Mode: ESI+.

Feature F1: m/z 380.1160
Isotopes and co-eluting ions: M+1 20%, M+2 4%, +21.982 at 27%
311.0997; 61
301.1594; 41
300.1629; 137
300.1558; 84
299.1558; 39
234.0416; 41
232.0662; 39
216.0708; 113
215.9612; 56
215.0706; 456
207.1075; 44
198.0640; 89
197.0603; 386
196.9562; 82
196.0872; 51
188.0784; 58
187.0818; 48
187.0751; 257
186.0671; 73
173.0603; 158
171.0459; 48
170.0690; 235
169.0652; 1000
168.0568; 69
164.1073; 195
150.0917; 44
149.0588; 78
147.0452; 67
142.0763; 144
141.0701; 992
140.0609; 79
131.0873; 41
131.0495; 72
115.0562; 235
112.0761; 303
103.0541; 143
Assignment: C18H22NO6S+; most likely C18H21NO6S as [M+H]+. No structure assigned. Estimated probability 0.89. Elutes at 7.1 min. Collision energy 15.

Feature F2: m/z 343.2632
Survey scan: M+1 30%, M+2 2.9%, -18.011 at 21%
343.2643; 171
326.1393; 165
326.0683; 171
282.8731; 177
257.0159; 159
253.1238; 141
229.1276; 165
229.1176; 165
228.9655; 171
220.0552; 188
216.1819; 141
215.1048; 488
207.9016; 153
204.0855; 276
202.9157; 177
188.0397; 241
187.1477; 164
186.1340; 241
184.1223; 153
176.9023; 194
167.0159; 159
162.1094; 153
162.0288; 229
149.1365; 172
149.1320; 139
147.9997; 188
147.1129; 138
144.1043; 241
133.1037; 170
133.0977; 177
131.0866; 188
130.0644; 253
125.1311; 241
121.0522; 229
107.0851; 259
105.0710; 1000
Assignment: Tentative composition C23H35O2+. Much of the strong signal is not assigned to this ion. Elutes at 7.2 min. Collision energy 15.

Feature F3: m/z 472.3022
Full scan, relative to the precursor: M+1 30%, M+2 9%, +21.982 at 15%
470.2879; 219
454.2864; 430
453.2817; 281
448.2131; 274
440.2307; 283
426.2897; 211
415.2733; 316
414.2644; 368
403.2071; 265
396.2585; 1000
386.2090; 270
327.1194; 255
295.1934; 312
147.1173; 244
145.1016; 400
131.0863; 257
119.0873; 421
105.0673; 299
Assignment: Tentative composition C26H43NNaO5+. A better scan would help confirm this. Elutes at 7.2 min. Collision energy 15.

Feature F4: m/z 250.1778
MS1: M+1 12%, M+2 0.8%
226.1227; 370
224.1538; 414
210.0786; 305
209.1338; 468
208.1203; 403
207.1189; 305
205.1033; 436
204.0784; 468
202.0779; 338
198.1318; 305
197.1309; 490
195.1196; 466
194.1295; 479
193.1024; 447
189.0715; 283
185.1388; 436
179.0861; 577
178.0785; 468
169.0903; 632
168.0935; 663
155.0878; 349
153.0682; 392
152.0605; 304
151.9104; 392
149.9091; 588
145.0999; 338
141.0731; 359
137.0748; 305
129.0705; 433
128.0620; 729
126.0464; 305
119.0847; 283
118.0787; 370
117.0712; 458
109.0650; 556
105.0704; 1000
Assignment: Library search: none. Candidate ion formulas, none certain: C15H24NO2+ (42% of fragment height). Elutes at 7.2 min. Collision energy 15.

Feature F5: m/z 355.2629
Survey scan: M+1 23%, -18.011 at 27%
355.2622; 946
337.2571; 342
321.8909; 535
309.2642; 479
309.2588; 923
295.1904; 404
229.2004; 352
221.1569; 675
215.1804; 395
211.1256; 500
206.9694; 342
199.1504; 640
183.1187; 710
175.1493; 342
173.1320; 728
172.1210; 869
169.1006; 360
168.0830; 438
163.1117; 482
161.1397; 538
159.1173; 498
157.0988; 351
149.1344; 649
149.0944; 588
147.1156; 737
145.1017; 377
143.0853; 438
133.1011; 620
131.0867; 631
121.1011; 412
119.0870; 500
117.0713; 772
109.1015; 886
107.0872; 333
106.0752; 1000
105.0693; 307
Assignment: Tentative composition C24H35O2+. Much of the strong signal is not assigned to this ion. Elutes at 7.3 min. Collision energy 15.

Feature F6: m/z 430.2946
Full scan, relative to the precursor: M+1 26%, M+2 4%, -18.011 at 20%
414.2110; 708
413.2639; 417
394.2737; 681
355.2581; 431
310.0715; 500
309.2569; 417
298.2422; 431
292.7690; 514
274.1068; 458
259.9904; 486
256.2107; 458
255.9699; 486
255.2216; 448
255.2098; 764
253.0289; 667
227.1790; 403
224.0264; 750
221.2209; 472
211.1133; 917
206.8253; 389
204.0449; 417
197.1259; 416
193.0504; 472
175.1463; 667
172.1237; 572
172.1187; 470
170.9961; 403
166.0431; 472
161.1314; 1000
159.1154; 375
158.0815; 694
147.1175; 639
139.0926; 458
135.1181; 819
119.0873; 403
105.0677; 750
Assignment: Ion formula C26H40NO4+; adduct and structure open. Another ion of the same compound would help confirm this. Much of the strong signal is not assigned to this ion. Elutes at 7.3 min. Collision energy 15.

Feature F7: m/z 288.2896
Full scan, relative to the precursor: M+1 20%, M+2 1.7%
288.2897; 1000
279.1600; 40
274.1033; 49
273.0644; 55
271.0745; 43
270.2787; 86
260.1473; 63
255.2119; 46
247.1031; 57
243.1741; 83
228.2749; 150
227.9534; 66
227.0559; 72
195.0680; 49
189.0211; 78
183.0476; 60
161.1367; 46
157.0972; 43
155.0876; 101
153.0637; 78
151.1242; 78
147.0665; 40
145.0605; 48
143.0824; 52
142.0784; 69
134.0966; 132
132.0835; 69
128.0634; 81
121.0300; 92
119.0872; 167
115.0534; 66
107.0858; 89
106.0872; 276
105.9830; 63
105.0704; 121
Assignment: Tentative composition C17H38NO2+. Elutes at 7.4 min. Collision energy 15.

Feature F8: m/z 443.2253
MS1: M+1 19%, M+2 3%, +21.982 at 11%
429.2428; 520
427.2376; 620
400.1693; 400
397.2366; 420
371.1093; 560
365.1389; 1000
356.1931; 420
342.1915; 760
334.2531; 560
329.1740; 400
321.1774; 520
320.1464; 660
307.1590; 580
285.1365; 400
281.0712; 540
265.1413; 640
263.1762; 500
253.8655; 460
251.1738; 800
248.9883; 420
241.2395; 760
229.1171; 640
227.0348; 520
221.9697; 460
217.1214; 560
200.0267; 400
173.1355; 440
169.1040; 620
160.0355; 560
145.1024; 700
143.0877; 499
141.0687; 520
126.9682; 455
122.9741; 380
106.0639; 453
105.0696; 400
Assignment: Tentative composition C20H36NaO9+. A better scan would help confirm this. Much of the strong signal is not assigned to this ion. Elutes at 7.4 min. Collision energy 15.

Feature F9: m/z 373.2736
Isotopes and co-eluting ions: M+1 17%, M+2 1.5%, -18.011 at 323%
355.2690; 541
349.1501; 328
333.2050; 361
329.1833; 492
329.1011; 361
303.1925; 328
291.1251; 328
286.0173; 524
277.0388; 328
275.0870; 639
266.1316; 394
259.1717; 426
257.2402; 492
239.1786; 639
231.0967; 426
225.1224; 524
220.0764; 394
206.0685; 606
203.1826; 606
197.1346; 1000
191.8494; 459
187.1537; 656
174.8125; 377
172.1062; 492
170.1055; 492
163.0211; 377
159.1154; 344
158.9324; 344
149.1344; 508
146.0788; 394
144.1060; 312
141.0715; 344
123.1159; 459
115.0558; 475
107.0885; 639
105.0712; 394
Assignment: Tentative composition C24H37O3+. Much of the strong signal is not assigned to this ion. Elutes at 7.4 min. Collision energy 15.

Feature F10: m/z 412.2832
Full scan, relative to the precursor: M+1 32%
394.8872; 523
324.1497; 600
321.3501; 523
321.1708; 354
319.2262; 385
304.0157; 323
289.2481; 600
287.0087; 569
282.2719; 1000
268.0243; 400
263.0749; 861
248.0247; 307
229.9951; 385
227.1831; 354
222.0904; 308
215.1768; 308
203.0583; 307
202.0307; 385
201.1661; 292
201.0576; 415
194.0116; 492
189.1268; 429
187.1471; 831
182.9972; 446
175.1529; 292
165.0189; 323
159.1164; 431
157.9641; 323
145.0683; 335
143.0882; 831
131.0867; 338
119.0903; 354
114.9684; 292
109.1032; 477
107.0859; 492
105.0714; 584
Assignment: Tentative composition C26H38NO3+. Another ion of the same compound would help confirm this. Much of the strong signal is not assigned to this ion. Elutes at 7.4 min. Collision energy 15.

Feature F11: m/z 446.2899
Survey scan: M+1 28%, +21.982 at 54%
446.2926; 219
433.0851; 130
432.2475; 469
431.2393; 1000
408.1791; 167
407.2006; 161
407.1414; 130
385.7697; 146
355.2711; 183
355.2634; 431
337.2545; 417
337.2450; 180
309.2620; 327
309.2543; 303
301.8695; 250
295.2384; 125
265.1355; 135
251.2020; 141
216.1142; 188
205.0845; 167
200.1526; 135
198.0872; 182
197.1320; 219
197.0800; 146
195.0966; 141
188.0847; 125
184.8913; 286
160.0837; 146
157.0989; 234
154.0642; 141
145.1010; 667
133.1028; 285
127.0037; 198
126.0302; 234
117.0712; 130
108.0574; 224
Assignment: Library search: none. Formula: undetermined. Low-mass fragments fit 127.0037 C5H3O4+, 117.0712 C9H9+. Elutes at 7.5 min. Collision energy 15.

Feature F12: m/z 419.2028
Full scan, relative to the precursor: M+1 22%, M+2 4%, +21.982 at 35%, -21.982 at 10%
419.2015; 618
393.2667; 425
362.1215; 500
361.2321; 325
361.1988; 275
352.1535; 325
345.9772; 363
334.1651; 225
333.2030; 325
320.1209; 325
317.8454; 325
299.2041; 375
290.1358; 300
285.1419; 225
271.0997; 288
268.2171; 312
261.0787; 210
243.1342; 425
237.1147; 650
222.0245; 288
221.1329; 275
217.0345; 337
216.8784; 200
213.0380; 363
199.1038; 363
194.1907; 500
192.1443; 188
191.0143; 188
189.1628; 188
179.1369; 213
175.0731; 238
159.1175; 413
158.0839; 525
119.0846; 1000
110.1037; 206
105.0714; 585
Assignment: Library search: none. Formula: undetermined. Precursor loses C3H2O3 to 333.2030. Low-mass fragments fit 159.1175 C12H15+. Elutes at 7.5 min. Collision energy 15.

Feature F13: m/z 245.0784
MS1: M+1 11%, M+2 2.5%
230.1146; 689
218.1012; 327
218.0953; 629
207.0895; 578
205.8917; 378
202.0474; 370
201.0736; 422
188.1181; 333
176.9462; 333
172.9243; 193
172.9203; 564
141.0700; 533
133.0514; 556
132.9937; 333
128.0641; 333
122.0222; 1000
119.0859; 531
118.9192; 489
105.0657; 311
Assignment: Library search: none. Formula: undetermined. Low-mass fragments fit 119.0859 C9H11+. Elutes at 7.5 min. Collision energy 15.

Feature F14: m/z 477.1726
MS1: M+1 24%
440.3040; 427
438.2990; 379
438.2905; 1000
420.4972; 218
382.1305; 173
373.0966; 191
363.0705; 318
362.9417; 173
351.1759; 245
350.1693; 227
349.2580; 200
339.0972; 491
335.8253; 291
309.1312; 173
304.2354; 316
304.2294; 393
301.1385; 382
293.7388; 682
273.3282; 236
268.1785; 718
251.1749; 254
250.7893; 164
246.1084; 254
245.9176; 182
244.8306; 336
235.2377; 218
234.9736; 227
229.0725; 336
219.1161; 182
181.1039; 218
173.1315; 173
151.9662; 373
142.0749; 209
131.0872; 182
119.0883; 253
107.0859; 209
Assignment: Ion formula C22H30NaO10+; adduct and structure open. A better scan would help confirm this. Much of the strong signal is not assigned to this ion. Elutes at 7.6 min. Collision energy 15.

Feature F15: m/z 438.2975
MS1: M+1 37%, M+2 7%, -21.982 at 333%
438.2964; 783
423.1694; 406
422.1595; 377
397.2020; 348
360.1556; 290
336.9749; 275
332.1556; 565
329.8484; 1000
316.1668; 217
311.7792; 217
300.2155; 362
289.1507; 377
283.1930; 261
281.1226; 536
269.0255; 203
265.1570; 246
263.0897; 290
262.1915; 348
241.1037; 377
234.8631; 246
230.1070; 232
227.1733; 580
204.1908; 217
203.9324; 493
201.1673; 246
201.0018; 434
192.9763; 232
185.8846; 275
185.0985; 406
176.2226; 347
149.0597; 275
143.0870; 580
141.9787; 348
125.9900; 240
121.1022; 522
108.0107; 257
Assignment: Tentative composition C26H41NNaO3+. Another ion of the same compound would help confirm this. Much of the strong signal is not assigned to this ion. Elutes at 7.6 min. Collision energy 15.

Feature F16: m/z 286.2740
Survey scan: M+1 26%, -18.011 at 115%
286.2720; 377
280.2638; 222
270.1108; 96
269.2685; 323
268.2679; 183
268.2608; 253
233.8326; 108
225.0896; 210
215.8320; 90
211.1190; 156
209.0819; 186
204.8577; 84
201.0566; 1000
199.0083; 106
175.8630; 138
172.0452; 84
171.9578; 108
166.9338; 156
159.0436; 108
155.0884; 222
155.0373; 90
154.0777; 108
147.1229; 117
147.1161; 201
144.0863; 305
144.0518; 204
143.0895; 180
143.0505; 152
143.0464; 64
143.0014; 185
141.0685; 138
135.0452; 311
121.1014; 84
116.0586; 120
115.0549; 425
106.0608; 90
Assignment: Ion formula C17H36NO2+; adduct and structure open. A better scan would help confirm this. Much of the strong signal is not assigned to this ion. Elutes at 7.6 min. Collision energy 15.

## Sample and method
MS platform: Waters SYNAPT G2-S
